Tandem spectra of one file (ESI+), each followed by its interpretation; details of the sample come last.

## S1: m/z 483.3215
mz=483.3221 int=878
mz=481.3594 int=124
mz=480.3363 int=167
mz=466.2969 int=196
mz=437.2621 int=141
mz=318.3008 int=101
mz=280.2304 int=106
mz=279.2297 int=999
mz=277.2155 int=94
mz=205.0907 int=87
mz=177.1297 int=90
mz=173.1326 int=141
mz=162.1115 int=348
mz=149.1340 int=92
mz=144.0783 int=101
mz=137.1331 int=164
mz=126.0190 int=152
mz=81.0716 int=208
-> By mass alone: 173.1326 C13H17+, 126.0190 C5H4NO3+. RT 371 s.

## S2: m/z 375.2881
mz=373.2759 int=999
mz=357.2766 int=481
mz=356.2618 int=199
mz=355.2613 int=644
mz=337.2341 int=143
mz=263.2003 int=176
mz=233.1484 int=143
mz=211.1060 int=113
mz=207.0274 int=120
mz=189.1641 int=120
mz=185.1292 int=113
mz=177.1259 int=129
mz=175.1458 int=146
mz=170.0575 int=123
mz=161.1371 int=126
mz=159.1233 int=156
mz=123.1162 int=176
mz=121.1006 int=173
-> Ion formula C24H39O3+; adduct and structure open. RT 362 s.

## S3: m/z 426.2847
mz=357.2801 int=31
mz=345.2372 int=36
mz=280.2357 int=145
mz=279.2305 int=999 C18H31O2+ (loss of C5H9NO4)
mz=279.1713 int=29
mz=261.2148 int=40
mz=223.1656 int=42
mz=210.1584 int=30
mz=209.1501 int=26
mz=173.1289 int=40
mz=165.1292 int=31
mz=149.1333 int=31
mz=148.0598 int=212 C5H10NO4+
mz=137.1297 int=61
mz=130.0482 int=47 C5H8NO3+
mz=123.1153 int=30
mz=109.1001 int=48 C8H13+
mz=95.0851 int=88 C7H11+
-> Tentative composition C23H40NO6+. A better scan would help confirm this. Confidence 0.79. RT 373 s.

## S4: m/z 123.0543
mz=123.0544 int=999 C6H7N2O+ (precursor)
mz=113.9612 int=69
mz=79.0167 int=74 C5H3O+ (loss of CH4N2)
-> Likely formula C6H6N2O ([M+H]+, ion C6H7N2O+). A better scan would help confirm this. Confidence 0.72. RT 371 s.
Chance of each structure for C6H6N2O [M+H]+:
- 0.18 Nicotinamide, NC(=O)c1cccnc1
- 0.03 Picolinamide, NC(=O)c1ccccn1
- 0.79 something else

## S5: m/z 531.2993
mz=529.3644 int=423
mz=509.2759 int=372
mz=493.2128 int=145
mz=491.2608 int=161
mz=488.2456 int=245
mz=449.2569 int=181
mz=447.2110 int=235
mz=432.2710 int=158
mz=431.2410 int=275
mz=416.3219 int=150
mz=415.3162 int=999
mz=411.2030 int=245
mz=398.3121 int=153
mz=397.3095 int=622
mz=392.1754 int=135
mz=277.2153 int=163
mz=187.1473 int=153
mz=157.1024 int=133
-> Ion formula C27H47O8S+; adduct and structure open. A better scan would help confirm this. Much of the strong signal is not assigned to this ion. RT 359 s.

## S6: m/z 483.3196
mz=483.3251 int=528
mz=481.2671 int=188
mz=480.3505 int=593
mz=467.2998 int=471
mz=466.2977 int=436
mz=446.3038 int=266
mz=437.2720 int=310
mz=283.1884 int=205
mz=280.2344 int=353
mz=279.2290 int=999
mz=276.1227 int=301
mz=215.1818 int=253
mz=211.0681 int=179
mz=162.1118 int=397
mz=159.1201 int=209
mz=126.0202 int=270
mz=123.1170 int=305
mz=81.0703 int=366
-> By mass alone: 123.1170 C9H15+, 81.0703 C6H9+. RT 373 s.

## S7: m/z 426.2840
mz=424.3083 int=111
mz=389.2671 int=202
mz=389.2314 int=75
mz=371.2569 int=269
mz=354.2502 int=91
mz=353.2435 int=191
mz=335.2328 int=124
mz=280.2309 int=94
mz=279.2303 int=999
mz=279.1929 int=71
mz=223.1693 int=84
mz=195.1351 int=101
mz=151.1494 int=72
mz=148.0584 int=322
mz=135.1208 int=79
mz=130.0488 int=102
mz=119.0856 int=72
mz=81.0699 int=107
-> Tentative composition C23H40NO6+. RT 363 s.

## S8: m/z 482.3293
mz=482.3304 int=733 C27H48NO4S+ (precursor)
mz=464.3158 int=296 C27H46NO3S+ (loss of H2O)
mz=447.3183 int=210
mz=446.3073 int=495 C27H44NO2S+ (loss of 2 H2O)
mz=429.3021 int=261
mz=428.2995 int=829
mz=355.2100 int=152
mz=353.1947 int=245
mz=337.2528 int=373
mz=337.2094 int=236
mz=335.1862 int=571
mz=319.2379 int=207
mz=317.1777 int=227 C16H29O4S+ (loss of C11H19N)
mz=229.1547 int=172
mz=213.1613 int=183 C16H21+
mz=197.1389 int=154
mz=162.1107 int=999 C7H16NO3+
mz=75.0263 int=140 C3H7S+
-> [M+H]+ of C27H47NO4S; a weak lead is CSCCNC(=O)CCC(C)C1CCC2C3C(O)CC4CC(O)CCC4(C)C3CC(O)C12C or something close to it. Class: Steroids and steroid derivatives. A better scan would help confirm this. Confidence 0.52. RT 356 s.
Chance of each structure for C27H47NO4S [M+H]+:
- 0.37 CSCCNC(=O)CCC(C)C1CCC2C3C(O)CC4CC(O)CCC4(C)C3CC(O)C12C
- 0.11 CSCCNC(=O)CCC(C)C1CCC2C3C(O)C(O)C4CC(O)CCC4(C)C3CCC12C
- 0.52 something else

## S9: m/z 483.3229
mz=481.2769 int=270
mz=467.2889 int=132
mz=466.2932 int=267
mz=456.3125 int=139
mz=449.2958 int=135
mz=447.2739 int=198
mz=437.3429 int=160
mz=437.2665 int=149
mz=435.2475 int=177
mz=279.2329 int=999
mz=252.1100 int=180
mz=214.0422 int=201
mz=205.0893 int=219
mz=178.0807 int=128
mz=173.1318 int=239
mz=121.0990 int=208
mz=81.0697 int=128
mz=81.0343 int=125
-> Mass differences fit NH3 to 466.2932, HCN to 456.3125. By mass alone: 173.1318 C13H17+, 81.0697 C6H9+. RT 375 s.

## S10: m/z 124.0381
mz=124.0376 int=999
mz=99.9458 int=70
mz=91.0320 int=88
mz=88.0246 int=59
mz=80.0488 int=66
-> Tentative composition C6H6NO2+. A better scan would help confirm this. RT 364 s.

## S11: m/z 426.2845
mz=280.2323 int=201
mz=279.2293 int=999 C18H31O2+ (loss of C5H9NO4)
mz=261.2186 int=29
mz=247.1635 int=23
mz=223.1690 int=37
mz=209.1570 int=25
mz=187.1489 int=24
mz=173.1280 int=36
mz=151.1486 int=28
mz=149.1269 int=23
mz=148.0580 int=286
mz=138.1400 int=23
mz=137.1294 int=56
mz=123.1162 int=70 C9H15+
mz=109.1004 int=44 C8H13+
mz=102.0530 int=27
mz=95.0853 int=59 C7H11+
mz=91.0547 int=30
-> Tentative composition C23H40NO6+. A better scan would help confirm this. Confidence 0.79. RT 372 s.

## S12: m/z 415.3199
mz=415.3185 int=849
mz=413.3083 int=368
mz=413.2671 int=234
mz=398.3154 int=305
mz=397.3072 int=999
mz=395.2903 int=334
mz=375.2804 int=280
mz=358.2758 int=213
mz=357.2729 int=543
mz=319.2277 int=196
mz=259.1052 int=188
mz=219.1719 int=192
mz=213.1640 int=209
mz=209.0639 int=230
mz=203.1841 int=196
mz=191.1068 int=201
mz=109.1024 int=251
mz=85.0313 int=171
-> Ion formula C27H43O3+; adduct and structure open. Much of the strong signal is not assigned to this ion. RT 360 s.

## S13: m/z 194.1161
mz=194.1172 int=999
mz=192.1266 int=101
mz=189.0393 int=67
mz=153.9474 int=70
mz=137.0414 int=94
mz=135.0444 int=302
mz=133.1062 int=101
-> Tentative composition C11H16NO2+. RT 366 s.

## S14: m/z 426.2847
mz=409.3479 int=83
mz=396.2165 int=83
mz=393.2648 int=110
mz=386.8269 int=93
mz=377.3393 int=100
mz=370.2581 int=107 C20H36NO5+ (loss of C3H4O)
mz=355.3428 int=81
mz=355.2662 int=161
mz=345.2364 int=85
mz=280.2313 int=200
mz=279.2284 int=999 C18H31O2+ (loss of C5H9NO4)
mz=266.2230 int=83
mz=263.1898 int=100
mz=245.2352 int=95
mz=223.1739 int=98
mz=148.0594 int=215 C5H10NO4+
mz=143.0703 int=88 C7H11O3+
mz=105.0705 int=127
-> Tentative composition C23H40NO6+. Confidence 0.82. RT 375 s.

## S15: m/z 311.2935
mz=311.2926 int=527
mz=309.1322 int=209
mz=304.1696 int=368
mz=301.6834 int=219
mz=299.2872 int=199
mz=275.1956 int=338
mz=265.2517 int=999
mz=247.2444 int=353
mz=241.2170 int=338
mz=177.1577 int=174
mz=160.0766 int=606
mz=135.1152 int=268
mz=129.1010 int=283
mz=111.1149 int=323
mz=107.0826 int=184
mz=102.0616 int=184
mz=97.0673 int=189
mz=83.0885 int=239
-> Mass differences fit C2H6O to 265.2517. RT 364 s.

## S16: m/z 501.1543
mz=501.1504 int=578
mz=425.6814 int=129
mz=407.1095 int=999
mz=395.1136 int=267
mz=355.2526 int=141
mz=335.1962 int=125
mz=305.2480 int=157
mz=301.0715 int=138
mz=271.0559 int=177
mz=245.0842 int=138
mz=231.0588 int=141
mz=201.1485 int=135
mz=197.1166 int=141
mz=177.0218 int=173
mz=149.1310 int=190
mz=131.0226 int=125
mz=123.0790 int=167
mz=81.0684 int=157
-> Tentative composition C29H25O8+. A better scan would help confirm this. RT 363 s.

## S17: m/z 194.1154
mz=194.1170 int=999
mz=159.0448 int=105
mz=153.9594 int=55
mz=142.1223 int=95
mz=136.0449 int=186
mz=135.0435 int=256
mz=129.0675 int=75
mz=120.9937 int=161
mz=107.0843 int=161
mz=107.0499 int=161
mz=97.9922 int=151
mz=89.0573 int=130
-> Ion formula C11H16NO2+; adduct and structure open. A better scan would help confirm this. RT 372 s.

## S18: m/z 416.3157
mz=375.2861 int=52 C24H39O3+ (loss of C2H3N)
mz=359.2827 int=30
mz=358.2784 int=226
mz=357.2777 int=999 C24H37O2+ (loss of C2H5NO)
mz=247.1706 int=62
mz=215.1612 int=38
mz=201.1630 int=36
mz=175.1447 int=51
mz=161.1323 int=82 C12H17+
mz=149.1330 int=59
mz=147.1116 int=65
mz=135.1157 int=68 C10H15+
mz=133.0984 int=38
mz=121.0999 int=64 C9H13+
mz=119.0890 int=46
mz=107.0856 int=82 C8H11+
mz=101.0635 int=34
mz=95.0833 int=49
-> Tentative composition C26H42NO3+. A better scan would help confirm this. Confidence 0.88. RT 369 s.

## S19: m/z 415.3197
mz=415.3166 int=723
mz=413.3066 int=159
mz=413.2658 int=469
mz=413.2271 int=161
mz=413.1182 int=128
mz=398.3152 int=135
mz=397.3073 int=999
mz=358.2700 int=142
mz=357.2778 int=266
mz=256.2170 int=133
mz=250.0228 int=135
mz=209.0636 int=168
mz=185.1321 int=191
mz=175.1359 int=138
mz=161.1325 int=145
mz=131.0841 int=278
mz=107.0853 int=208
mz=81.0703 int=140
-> Ion formula C27H43O3+; adduct and structure open. RT 359 s.

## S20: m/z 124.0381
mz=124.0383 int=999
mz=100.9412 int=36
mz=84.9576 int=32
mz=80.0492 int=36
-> Tentative composition C6H6NO2+. A better scan would help confirm this. RT 365 s.

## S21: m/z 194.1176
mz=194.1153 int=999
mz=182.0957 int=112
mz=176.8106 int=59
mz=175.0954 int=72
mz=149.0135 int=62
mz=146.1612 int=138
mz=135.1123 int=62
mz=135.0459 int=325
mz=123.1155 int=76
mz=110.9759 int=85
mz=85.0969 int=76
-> Ion formula C11H16NO2+; adduct and structure open. A better scan would help confirm this. RT 369 s.

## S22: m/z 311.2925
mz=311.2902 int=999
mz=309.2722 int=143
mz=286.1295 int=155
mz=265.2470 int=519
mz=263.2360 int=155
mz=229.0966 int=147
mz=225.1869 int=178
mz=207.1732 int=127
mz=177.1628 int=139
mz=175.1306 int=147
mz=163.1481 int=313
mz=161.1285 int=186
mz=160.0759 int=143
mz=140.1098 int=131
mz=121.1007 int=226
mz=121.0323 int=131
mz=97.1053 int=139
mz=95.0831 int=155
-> Tentative composition C20H39O2+. Much of the strong signal is not assigned to this ion. RT 368 s.

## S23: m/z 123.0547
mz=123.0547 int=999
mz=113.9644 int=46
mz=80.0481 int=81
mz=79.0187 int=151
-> Tentative composition C6H7N2O+. A better scan would help confirm this. RT 358 s.

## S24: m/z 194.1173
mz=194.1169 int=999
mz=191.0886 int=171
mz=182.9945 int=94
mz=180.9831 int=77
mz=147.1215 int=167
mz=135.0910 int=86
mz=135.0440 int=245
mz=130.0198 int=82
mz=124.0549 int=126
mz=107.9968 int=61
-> Tentative composition C11H16NO2+. RT 363 s.

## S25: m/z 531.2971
mz=529.2657 int=94
mz=517.2870 int=69
mz=507.2685 int=83
mz=465.2392 int=126
mz=447.2426 int=76
mz=441.3069 int=68
mz=416.3260 int=314
mz=415.3208 int=875 C24H47O3S+ (loss of C3O5)
mz=413.3038 int=94 C24H45O3S+ (loss of C3H2O5)
mz=399.3163 int=81
mz=398.3178 int=397
mz=397.3087 int=999 C24H45O2S+ (loss of C3H2O6)
mz=355.2668 int=68 C21H39O2S+ (loss of C6H8O6)
mz=237.1823 int=68 C15H25O2+
mz=213.1634 int=96 C16H21+
mz=183.1388 int=73
mz=161.1346 int=75 C9H21S+
mz=157.0985 int=87
-> Ion formula C27H47O8S+; adduct and structure open. Class: Steroids and steroid derivatives. Confidence 0.98. RT 358 s.
Chance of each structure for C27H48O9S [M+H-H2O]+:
- 0.30 5beta-scymnol sulfate, CC(CCC(O)C(CO)COS(=O)(=O)O)C1CCC2C3C(O)CC4CC(O)CCC4(C)C3CC(O)C12C
- 0.03 CC(CCCC(C)C1C(O)C(O)C2C1(C)CCC1C3(C)CCC(O)CC3CC(O)C12O)COS(=O)(=O)O
- 0.03 CC(CCCC(C)C1C(O)C(O)C2C3CC(O)C4(O)CC(O)CCC4(C)C3CCC12C)COS(=O)(=O)O
- 0.64 something else

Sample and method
Sample origin: Mus musculus
Mass spectrometer: maXis
This injection: genotype: wild type; strain: C57Bl/6; method: reverse phase C18, ESI positive, maXis Impact HD; material: feces; antibiotics: none; time: 6 months; extract: ethanol-water (9:1); treatment: high-fat diet; health: NASH, obesity
Title: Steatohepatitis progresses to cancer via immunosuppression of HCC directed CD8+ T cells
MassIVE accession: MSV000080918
